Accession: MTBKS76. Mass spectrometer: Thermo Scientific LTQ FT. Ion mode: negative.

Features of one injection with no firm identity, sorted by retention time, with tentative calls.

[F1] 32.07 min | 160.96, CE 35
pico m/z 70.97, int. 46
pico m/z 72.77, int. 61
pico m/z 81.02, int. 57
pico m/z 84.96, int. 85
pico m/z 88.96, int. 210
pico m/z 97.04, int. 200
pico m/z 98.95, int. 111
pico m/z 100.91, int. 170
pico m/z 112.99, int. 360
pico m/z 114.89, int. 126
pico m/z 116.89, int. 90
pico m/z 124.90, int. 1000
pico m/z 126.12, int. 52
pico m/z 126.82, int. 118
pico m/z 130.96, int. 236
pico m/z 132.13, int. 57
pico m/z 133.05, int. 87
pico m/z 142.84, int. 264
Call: Ion formula probably C6H3Cl2O-. This spectrum alone may not be enough to confirm it.

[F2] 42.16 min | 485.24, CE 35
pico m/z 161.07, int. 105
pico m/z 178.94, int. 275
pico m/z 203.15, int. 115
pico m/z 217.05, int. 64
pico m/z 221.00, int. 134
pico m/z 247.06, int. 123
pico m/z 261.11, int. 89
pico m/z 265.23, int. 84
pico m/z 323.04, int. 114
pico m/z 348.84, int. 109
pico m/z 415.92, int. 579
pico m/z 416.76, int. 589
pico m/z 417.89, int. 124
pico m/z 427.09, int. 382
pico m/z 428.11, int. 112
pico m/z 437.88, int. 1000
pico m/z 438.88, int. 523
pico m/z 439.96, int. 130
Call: Ion formula probably C24H37O10-. This spectrum alone may not be enough to confirm it.

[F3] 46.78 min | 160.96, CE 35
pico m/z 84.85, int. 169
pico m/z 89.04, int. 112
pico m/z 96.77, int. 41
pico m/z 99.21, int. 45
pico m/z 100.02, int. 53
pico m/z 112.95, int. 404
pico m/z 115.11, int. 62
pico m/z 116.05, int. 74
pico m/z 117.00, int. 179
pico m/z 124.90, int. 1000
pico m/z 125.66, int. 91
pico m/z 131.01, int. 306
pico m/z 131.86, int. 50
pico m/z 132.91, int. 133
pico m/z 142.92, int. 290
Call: Ion formula probably C6H3Cl2O-. This spectrum alone may not be enough to confirm it.
